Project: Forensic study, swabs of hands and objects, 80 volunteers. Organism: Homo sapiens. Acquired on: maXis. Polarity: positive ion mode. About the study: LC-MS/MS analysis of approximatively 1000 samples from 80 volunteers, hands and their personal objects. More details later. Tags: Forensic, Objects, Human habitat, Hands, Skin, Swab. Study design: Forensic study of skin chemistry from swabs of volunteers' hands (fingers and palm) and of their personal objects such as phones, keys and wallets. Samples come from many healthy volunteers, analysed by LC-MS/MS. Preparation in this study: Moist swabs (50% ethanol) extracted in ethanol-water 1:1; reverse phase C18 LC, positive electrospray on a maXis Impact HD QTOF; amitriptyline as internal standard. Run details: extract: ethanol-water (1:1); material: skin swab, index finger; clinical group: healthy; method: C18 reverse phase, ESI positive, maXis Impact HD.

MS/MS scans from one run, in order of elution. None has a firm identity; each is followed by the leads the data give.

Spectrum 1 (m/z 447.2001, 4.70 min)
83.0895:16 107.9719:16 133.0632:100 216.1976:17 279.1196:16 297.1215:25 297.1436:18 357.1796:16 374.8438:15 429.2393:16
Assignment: Ion formula probably C24H31O8+. The call may need more than this one scan. Much of the strong signal is not assigned to this ion.

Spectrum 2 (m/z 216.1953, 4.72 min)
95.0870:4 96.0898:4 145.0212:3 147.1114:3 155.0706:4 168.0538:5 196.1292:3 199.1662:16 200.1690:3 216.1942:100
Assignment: Composition C12H26NO2+; not identified further.

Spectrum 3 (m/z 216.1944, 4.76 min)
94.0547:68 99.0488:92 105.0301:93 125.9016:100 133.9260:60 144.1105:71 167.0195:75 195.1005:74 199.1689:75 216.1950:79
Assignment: Composition C12H26NO2+; not identified further. A better scan would help confirm this. Much of the strong signal is not assigned to this ion.

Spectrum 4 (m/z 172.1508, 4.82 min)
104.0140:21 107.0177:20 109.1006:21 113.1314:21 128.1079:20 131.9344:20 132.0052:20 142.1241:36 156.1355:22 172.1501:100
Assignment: No confident formula. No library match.

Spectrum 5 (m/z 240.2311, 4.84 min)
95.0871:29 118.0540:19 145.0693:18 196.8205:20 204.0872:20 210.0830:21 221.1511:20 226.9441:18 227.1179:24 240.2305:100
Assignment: Ion formula probably C15H30NO+. A better scan would help confirm this. Much of the strong signal is not assigned to this ion.

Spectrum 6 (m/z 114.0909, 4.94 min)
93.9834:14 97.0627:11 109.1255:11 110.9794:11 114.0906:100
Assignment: Composition C6H12NO+; not identified further.

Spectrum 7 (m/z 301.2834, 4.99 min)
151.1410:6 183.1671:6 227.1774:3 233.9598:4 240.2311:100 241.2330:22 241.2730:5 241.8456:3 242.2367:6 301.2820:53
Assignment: [M+H]+ of C17H36N2O2; a weak lead is lauramidopropyl dimethylamine oxide, CCCCCCCCCCCC(=O)NCCC[N+](C)(C)[O-] or something close to it. A better scan would help confirm this.
Chance of each structure for C17H36N2O2 [M+H]+: lauramidopropyl dimethylamine oxide, CCCCCCCCCCCC(=O)NCCC[N+](C)(C)[O-], p=0.70; not listed, p=0.30
Peak formulas, by exact mass: 240.2311 C15H30NO+ (loss of C2H7NO); 301.2820 C17H37N2O2+ precursor

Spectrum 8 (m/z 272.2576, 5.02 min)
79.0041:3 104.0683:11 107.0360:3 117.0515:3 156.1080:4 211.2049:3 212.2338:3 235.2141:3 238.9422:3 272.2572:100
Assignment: Ion formula probably C16H34NO2+.

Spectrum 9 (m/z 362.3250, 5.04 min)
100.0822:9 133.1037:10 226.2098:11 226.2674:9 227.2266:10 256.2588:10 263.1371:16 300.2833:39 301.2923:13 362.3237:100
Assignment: Ion formula probably C20H44NO4+. A better scan would help confirm this.

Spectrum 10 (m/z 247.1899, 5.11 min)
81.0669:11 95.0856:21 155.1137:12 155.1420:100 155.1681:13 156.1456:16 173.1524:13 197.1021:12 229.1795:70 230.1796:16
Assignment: Tentatively the lipid MG 10:0 (C13H26O4, [M+H]+). A better scan would help confirm this.
Peak formulas, by exact mass: 95.0856 C7H11+; 155.1420 C10H19O+ (loss of C3H8O3); 173.1524 C10H21O2+ (loss of C3H6O2); 229.1795 C13H25O3+ (loss of H2O)

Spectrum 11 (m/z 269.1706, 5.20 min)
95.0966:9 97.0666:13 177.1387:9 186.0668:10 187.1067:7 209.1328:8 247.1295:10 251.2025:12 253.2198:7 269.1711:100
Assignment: Composition C13H26NaO4+; not identified further. Another ion of the same compound would help confirm this.

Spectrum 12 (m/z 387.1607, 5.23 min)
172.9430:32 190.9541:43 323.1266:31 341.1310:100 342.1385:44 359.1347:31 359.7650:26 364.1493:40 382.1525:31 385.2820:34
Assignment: Mass differences fit CH3NO to 342.1385. No confident formula. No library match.

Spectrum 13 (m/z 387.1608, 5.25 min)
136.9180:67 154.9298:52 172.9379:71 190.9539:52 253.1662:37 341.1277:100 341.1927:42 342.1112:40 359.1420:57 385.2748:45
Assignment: No confident formula. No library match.

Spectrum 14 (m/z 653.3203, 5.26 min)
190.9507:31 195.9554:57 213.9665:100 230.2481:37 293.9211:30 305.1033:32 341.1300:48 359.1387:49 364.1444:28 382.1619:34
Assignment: No confident formula. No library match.

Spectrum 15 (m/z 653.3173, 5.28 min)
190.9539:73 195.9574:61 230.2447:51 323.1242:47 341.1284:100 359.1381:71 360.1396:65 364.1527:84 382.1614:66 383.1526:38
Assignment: No confident formula. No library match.

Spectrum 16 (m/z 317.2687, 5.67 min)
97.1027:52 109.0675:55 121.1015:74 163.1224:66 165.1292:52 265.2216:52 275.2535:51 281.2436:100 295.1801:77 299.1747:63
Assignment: Ion formula probably C18H37O4+. Much of the strong signal is not assigned to this ion.

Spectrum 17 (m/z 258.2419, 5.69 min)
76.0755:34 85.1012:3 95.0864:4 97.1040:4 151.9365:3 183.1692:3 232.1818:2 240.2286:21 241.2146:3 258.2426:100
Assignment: [M+H]+ of C15H31NO2; a weak lead is Lauric isopropanolamide, CCCCCCCCCCCC(=O)NCC(C)O or something close to it.
Chance of each structure for C15H31NO2 [M+H]+: Lauric isopropanolamide, CCCCCCCCCCCC(=O)NCC(C)O, p=0.21; not listed, p=0.79
Peak formulas, by exact mass: 76.0755 C3H10NO+; 85.1012 C6H13+; 95.0864 C7H11+; 241.2146 C15H29O2+ (loss of NH3); 258.2426 C15H32NO2+ precursor

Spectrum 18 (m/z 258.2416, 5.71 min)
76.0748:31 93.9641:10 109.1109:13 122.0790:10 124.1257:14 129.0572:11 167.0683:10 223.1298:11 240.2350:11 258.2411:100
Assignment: Ion formula probably C15H32NO2+.

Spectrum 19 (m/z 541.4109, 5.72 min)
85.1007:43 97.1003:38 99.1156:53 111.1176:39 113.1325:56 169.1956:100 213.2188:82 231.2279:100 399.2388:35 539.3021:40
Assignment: Small ions: 169.1956 C12H25+, 113.1325 C8H17+, 111.1176 C8H15+, 99.1156 C7H15+, 97.1003 C7H13+, 85.1007 C6H13+. No confident formula. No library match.

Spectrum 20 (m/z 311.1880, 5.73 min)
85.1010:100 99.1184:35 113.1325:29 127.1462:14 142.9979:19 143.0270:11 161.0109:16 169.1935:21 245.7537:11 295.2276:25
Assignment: Small ions: 169.1935 C12H25+, 113.1325 C8H17+, 85.1010 C6H13+. No confident formula. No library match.

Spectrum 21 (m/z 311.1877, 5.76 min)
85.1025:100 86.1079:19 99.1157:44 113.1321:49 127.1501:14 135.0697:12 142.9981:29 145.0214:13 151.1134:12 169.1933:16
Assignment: Small ions: 142.9981 C5H3O5+, 113.1321 C8H17+, 99.1157 C7H15+. No confident formula. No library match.

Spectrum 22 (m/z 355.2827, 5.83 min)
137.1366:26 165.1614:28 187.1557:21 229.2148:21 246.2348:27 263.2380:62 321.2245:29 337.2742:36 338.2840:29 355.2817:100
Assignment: Tentatively the lipid MG 18:2 (C21H38O4, [M+H]+).

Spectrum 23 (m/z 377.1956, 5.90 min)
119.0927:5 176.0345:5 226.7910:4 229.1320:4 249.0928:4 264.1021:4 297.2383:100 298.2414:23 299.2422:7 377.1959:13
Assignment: Likely formula C16H34O6S ([M+Na]+, ion C16H34NaO6S+). A better scan would help confirm this.
Chance of each structure for C16H34O6S [M+Na]+: 2-(2-dodecoxyethoxy)ethyl hydrogen sulfate, CCCCCCCCCCCCOCCOCCOS(=O)(=O)O, p=0.33; not listed, p=0.67
Peak formulas, by exact mass: 297.2383 C16H34NaO3+ (loss of SO3); 377.1959 C16H34NaO6S+ precursor

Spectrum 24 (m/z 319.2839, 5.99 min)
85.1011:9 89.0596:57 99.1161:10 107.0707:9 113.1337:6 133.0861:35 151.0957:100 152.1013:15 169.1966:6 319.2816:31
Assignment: Likely formula C18H38O4 ([M+H]+, ion C18H39O4+). Likely class: Organooxygen compounds.
Chance of each structure for C18H38O4 [M+H]+: Triethylene Glycol Monododecyl Ether, CCCCCCCCCCCCOCCOCCOCCO, p=0.30; not listed, p=0.70
Peak formulas, by exact mass: 85.1011 C6H13+; 99.1161 C7H15+; 107.0707 C4H11O3+; 151.0957 C6H15O4+; 319.2816 C18H39O4+ precursor

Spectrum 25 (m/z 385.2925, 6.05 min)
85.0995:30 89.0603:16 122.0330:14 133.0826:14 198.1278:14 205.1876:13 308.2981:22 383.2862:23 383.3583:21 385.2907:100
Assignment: Ion formula probably C20H42NaO5+. Another ion of the same compound would help confirm this. Much of the strong signal is not assigned to this ion.

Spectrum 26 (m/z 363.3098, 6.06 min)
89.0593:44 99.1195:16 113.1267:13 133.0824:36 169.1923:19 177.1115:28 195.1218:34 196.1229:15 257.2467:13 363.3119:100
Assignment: [M+H]+ of C20H42O5; a weak lead is 3,6,9,12-Tetraoxatetracosan-1-ol, CCCCCCCCCCCCOCCOCCOCCOCCO or something close to it.

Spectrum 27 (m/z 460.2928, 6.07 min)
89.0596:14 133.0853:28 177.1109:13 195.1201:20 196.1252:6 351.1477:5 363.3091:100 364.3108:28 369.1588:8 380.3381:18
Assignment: [M+NH4]+ of C20H42O8S; a weak lead is CCCCCCCCCCCCOCCOCCOCCOCCOS(=O)(=O)O or something close to it. Likely class: Organic sulfuric acids and derivatives.
Chance of each structure for C20H42O8S [M+NH4]+: CCCCCCCCCCCCOCCOCCOCCOCCOS(=O)(=O)O, p=0.60; not listed, p=0.40
Peak formulas, by exact mass: 89.0596 C4H9O2+; 133.0853 C6H13O3+; 177.1109 C8H17O4+; 195.1201 C12H19S+; 363.3091 C20H43O5+ (loss of H3NO3S)

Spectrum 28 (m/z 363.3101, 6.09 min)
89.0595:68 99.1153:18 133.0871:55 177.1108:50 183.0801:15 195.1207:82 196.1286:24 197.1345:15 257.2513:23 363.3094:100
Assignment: Likely formula C20H42O5 ([M+H]+, ion C20H43O5+). Much of the strong signal is not assigned to this ion.

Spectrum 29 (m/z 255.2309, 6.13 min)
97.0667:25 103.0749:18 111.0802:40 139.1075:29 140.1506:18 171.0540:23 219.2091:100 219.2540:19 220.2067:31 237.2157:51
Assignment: Composition C16H31O2+; not identified further. Much of the strong signal is not assigned to this ion.

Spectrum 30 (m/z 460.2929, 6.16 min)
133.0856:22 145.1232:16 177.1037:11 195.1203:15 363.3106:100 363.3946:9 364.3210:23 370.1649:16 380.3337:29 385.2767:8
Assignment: [M+NH4]+ of C20H42O8S; a weak lead is CCCCCCCCCCCCOCCOCCOCCOCCOS(=O)(=O)O or something close to it. Likely class: Organic sulfuric acids and derivatives. A better scan would help confirm this.
Chance of each structure for C20H42O8S [M+NH4]+: CCCCCCCCCCCCOCCOCCOCCOCCOS(=O)(=O)O, p=0.58; not listed, p=0.42
Peak formulas, by exact mass: 133.0856 C6H13O3+; 195.1203 C12H19S+; 363.3106 C20H43O5+ (loss of H3NO3S)

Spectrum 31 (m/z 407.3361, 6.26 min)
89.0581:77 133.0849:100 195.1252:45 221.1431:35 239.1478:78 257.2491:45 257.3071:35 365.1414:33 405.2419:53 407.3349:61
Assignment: [M+H]+ of C22H46O6; a weak lead is Laureth-5, CCCCCCCCCCCCOCCOCCOCCOCCOCCO or something close to it. Much of the strong signal is not assigned to this ion.

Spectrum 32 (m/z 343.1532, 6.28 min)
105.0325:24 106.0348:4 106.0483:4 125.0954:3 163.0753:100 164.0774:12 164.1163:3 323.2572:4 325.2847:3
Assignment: [M+H]+ of C20H22O5; best candidate, uncertain: Di(propylene glycol) dibenzoate, CC(COCC(C)OC(=O)c1ccccc1)OC(=O)c1ccccc1. A better scan would help confirm this.
Chance of each structure for C20H22O5 [M+H]+: Di(propylene glycol) dibenzoate, CC(COCC(C)OC(=O)c1ccccc1)OC(=O)c1ccccc1, p=0.50; 2-(2-benzoyloxypropoxy)propyl benzoate, CC(COC(=O)c1ccccc1)OCC(C)OC(=O)c1ccccc1, p=0.07; 3-(3-benzoyloxypropoxy)propyl benzoate, O=C(OCCCOCCCOC(=O)c1ccccc1)c1ccccc1, p=0.06; not listed, p=0.37
Peak formulas, by exact mass: 105.0325 C7H5O+; 163.0753 C10H11O2+

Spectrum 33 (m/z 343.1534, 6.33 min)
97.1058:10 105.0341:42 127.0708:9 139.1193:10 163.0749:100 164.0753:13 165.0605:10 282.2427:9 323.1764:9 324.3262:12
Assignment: [M+H]+ of C20H22O5; best candidate, uncertain: Di(propylene glycol) dibenzoate, CC(COCC(C)OC(=O)c1ccccc1)OC(=O)c1ccccc1.
Chance of each structure for C20H22O5 [M+H]+: Di(propylene glycol) dibenzoate, CC(COCC(C)OC(=O)c1ccccc1)OC(=O)c1ccccc1, p=0.54; 2-(2-benzoyloxypropoxy)propyl benzoate, CC(COC(=O)c1ccccc1)OCC(C)OC(=O)c1ccccc1, p=0.08; 3-(3-benzoyloxypropoxy)propyl benzoate, O=C(OCCCOCCCOC(=O)c1ccccc1)c1ccccc1, p=0.07; not listed, p=0.31
Peak formulas, by exact mass: 105.0341 C7H5O+; 163.0749 C10H11O2+

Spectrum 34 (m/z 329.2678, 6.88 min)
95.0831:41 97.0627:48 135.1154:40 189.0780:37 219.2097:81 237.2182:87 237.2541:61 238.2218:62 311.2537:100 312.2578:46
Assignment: Composition C19H37O4+; not identified further. Much of the strong signal is not assigned to this ion.
